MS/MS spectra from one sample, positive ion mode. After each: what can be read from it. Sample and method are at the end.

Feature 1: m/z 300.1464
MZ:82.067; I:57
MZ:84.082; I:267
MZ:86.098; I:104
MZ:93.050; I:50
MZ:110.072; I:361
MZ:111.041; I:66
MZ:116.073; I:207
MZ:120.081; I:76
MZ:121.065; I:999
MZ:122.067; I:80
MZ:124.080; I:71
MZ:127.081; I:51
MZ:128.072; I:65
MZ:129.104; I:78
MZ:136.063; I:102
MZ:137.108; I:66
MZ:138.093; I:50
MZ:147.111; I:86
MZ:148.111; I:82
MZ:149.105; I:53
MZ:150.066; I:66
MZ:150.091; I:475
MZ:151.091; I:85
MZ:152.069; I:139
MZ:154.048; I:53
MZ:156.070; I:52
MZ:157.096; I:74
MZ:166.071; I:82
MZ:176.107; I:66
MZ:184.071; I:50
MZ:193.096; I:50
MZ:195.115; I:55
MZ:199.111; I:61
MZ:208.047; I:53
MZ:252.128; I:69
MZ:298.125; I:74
Fragments with one fitting formula: 121.065 C8H9O+, 120.081 C8H10N+. Tentative formulas, best first: C14H23ClN3O2+ 0.29. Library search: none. RT 0.5 min.

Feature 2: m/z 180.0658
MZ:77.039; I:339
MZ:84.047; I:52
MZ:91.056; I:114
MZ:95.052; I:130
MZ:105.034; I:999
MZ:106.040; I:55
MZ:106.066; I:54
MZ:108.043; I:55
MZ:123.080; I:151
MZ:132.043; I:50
Composition C9H10NO3+; not identified further. A better scan would help confirm this. RT 2.0 min.
Peak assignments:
- m/z 105.034 C7H5O+ loss of C2H5NO2
- m/z 77.039 C6H5+

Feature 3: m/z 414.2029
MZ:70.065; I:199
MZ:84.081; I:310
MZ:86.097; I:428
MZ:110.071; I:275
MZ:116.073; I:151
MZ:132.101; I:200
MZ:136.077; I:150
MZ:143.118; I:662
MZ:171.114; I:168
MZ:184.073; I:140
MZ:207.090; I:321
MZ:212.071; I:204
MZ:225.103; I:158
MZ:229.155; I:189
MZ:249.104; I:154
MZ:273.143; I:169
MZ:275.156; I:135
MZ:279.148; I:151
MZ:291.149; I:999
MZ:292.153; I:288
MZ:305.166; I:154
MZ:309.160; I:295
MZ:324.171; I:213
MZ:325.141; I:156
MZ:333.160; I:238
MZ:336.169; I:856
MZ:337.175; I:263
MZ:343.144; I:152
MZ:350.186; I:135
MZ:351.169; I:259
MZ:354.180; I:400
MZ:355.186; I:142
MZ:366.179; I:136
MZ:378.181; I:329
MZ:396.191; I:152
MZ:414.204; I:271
Tentative composition C22H28N3O5+. RT 3.3 min.
Peak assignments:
- m/z 414.204 C22H28N3O5+ (precursor)
- m/z 396.191 C22H26N3O4+ loss of H2O
- m/z 378.181 C22H24N3O3+ loss of 2 H2O
- m/z 366.179 C21H24N3O3+ loss of CH4O2
- m/z 354.180 C20H24N3O3+ loss of C2H4O2
- m/z 351.169 C21H23N2O3+ loss of CH5NO2
- m/z 350.186 C21H24N3O2+ loss of CH2O2 + H2O
- m/z 343.144 C22H19N2O2+ loss of H9NO3
- m/z 336.169 C20H22N3O2+ loss of C2H6O3
- m/z 333.160 C21H21N2O2+ loss of CH7NO3
- m/z 325.141 C18H19N3O3+•
- m/z 324.171 C19H22N3O2+ loss of C3H6O3
- m/z 309.160 C19H21N2O2+
- m/z 305.166 C20H21N2O+
- m/z 291.149 C19H19N2O+
- m/z 279.148 C18H19N2O+
- m/z 229.155 C11H21N2O3+
- m/z 225.103 C14H13N2O+
- m/z 212.071 C13H10NO2+
- m/z 171.114 C8H15N2O2+
- m/z 143.118 C7H15N2O+
- m/z 110.071 C5H8N3+
- m/z 86.097 C5H12N+
- m/z 84.081 C5H10N+
- m/z 70.065 C4H8N+

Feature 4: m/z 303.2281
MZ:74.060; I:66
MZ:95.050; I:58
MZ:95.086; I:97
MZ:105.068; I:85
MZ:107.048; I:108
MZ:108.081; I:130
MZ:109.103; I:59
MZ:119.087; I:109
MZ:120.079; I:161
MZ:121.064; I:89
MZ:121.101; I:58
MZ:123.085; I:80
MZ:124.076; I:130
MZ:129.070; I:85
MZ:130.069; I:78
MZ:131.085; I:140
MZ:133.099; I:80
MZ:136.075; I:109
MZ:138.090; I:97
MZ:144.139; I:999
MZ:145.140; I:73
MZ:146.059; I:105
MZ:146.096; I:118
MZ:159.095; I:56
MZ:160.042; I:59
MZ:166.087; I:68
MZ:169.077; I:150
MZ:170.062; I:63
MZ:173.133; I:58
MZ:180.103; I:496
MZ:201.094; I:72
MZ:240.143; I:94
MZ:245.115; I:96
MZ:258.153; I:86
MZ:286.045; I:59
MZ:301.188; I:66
Likely formula C15H30N2O4 ([M+H]+, ion C15H31N2O4+). A better scan would help confirm this. RT 3.8 min.
Peak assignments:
- m/z 173.133 C13H17+
- m/z 166.087 C9H12NO2+
- m/z 146.096 C10H12N+
- m/z 146.059 C9H8NO+
- m/z 144.139 C8H18NO+
- m/z 136.075 C8H10NO+
- m/z 131.085 C10H11+
- m/z 129.070 C10H9+
- m/z 124.076 C7H10NO+
- m/z 121.101 C9H13+
- m/z 121.064 C8H9O+
- m/z 108.081 C7H10N+
- m/z 95.086 C7H11+
- m/z 95.050 C6H7O+
- m/z 74.060 C3H8NO+

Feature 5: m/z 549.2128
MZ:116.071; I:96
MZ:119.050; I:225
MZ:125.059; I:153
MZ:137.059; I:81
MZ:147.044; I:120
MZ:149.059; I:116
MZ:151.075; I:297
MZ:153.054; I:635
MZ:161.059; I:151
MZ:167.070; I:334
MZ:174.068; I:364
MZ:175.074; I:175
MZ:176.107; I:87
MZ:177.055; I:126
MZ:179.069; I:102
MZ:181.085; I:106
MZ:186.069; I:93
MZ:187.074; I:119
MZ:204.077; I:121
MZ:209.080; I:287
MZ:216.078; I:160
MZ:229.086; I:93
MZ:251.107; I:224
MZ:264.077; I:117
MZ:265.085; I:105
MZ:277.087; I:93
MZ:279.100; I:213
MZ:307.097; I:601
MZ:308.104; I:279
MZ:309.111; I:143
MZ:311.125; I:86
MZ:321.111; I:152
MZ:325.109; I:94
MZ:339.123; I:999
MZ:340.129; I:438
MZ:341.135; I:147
Tentative composition C31H33O9+. RT 4.2 min.
Peak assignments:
- m/z 339.123 C20H19O5+
- m/z 325.109 C19H17O5+
- m/z 321.111 C20H17O4+
- m/z 309.111 C19H17O4+
- m/z 308.104 C19H16O4+•
- m/z 307.097 C19H15O4+
- m/z 279.100 C18H15O3+
- m/z 277.087 C18H13O3+
- m/z 265.085 C17H13O3+
- m/z 264.077 C17H12O3+•
- m/z 251.107 C17H15O2+
- m/z 229.086 C14H13O3+
- m/z 216.078 C13H12O3+•
- m/z 209.080 C11H13O4+
- m/z 204.077 C12H12O3+•
- m/z 181.085 C10H13O3+
- m/z 177.055 C10H9O3+
- m/z 174.068 C11H10O2+•
- m/z 167.070 C9H11O3+
- m/z 161.059 C10H9O2+
- m/z 153.054 C8H9O3+
- m/z 151.075 C9H11O2+
- m/z 149.059 C9H9O2+
- m/z 147.044 C9H7O2+
- m/z 137.059 C8H9O2+
- m/z 125.059 C7H9O2+
- m/z 119.050 C8H7O+

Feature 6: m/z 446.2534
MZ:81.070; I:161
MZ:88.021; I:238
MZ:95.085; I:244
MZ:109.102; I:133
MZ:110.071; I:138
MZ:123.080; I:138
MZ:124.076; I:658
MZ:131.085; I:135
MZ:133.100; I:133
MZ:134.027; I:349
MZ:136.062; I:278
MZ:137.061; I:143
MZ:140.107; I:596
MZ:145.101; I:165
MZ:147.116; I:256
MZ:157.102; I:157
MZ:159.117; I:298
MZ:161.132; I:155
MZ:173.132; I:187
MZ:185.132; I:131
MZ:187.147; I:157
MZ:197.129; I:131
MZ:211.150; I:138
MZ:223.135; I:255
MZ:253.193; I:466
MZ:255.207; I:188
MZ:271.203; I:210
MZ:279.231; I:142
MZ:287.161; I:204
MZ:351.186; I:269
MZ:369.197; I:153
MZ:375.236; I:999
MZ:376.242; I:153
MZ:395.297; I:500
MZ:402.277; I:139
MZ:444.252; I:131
Fragments with one fitting formula: 173.132 C13H17+, 161.132 C12H17+, 159.117 C12H15+, 157.102 C12H13+, 145.101 C11H13+, 131.085 C10H11+, 124.076 C7H10NO+, 110.071 C5H8N3+, 109.102 C8H13+, 95.085 C7H11+, 81.070 C6H9+. Formula: undetermined. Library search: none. RT 4.4 min.

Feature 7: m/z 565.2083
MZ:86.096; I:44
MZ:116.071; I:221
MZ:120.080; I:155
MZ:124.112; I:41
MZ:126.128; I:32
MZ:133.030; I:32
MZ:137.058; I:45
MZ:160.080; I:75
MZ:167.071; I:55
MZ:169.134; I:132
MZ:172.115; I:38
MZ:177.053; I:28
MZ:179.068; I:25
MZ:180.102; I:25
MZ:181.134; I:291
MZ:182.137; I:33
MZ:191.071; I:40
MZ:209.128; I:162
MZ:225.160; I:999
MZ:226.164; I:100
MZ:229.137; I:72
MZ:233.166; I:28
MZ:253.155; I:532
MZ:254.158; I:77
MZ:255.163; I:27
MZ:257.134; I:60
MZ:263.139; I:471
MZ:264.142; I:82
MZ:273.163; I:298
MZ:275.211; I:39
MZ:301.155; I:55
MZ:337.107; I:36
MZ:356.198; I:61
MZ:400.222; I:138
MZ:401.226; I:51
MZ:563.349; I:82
Fragments with one fitting formula: 120.080 C8H10N+, 116.071 C5H10NO2+. Possible markers: 120.080 (phenylalanine immonium). Formula: undetermined. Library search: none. RT 4.7 min.

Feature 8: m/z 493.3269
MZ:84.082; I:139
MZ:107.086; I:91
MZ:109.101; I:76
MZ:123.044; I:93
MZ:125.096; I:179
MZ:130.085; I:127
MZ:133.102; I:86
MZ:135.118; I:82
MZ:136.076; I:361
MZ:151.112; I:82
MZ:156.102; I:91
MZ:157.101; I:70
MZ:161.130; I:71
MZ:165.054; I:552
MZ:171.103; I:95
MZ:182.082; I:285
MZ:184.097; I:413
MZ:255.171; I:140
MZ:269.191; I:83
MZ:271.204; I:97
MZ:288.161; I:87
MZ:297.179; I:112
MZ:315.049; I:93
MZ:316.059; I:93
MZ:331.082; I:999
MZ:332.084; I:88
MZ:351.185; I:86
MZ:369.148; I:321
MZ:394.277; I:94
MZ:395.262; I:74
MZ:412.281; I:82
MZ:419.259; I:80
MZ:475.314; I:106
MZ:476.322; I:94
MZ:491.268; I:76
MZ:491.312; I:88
Tentative composition C27H45N2O6+. RT 4.8 min.
Peak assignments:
- m/z 475.314 C27H43N2O5+ loss of H2O
- m/z 271.204 C19H27O+
- m/z 255.171 C13H23N2O3+
- m/z 184.097 C9H14NO3+
- m/z 182.082 C9H12NO3+
- m/z 165.054 C9H9O3+
- m/z 157.101 C12H13+
- m/z 156.102 C8H14NO2+
- m/z 151.112 C10H15O+
- m/z 136.076 C8H10NO+
- m/z 133.102 C10H13+
- m/z 130.085 C6H12NO2+
- m/z 125.096 C8H13O+
- m/z 109.101 C8H13+
- m/z 107.086 C8H11+
- m/z 84.082 C5H10N+

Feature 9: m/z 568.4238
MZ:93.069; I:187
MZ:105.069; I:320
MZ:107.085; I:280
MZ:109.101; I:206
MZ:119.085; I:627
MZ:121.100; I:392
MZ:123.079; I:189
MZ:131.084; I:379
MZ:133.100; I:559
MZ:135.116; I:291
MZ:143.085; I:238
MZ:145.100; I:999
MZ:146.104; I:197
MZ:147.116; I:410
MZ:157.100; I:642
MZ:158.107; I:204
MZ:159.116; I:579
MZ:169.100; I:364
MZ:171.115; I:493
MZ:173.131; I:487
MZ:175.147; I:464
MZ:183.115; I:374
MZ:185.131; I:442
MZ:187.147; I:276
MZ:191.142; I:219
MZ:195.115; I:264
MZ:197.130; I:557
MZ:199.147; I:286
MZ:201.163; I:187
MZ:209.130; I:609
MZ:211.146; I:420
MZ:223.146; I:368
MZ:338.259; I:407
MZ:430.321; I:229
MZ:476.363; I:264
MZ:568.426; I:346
Fragments with one fitting formula: 169.100 C13H13+, 159.116 C12H15+, 145.100 C11H13+, 143.085 C11H11+, 135.116 C10H15+, 133.100 C10H13+, 121.100 C9H13+, 119.085 C9H11+, 109.101 C8H13+, 107.085 C8H11+, 105.069 C8H9+, 93.069 C7H9+. Formula: undetermined. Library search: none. RT 9.1 min.

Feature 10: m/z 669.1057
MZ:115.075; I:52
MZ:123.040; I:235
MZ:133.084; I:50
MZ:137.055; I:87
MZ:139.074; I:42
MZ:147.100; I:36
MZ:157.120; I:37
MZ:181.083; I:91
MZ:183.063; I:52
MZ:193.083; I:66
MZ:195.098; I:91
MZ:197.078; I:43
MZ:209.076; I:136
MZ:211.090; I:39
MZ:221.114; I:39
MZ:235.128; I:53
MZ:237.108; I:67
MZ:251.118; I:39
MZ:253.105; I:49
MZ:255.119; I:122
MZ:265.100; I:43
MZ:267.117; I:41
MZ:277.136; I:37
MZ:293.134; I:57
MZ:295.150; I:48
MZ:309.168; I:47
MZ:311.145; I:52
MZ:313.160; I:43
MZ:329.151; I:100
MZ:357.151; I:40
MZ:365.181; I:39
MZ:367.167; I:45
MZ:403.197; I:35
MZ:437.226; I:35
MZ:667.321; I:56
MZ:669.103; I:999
Formula: undetermined. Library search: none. RT 9.2 min.

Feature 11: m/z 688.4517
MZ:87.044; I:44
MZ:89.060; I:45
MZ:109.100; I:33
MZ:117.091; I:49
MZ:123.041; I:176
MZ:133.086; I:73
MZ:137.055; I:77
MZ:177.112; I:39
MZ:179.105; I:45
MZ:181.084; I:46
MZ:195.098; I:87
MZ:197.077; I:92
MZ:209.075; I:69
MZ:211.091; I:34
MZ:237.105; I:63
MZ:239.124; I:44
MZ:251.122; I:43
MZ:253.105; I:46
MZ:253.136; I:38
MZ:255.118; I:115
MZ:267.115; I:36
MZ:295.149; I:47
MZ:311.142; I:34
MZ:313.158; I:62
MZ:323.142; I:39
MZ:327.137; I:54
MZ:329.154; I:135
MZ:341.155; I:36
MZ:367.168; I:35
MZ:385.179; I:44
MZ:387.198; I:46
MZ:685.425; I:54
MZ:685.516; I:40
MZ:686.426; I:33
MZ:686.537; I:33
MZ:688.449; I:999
Fragments with one fitting formula: 133.086 C6H13O3+, 89.060 C4H9O2+, 87.044 C4H7O2+. Possible markers: 133.086 (polyethylene glycol unit), 89.060 (polyethylene glycol unit). Formula: undetermined. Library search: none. RT 9.3 min.

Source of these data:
Source: Mus musculus
Instrument: maXis
Preparation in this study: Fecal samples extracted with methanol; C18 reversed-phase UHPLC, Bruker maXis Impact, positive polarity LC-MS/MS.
Extract: methanol
Method: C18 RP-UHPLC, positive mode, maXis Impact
Material: feces
Title: SEED Mouse Fecal
Keywords: mouse, fecal, SEED
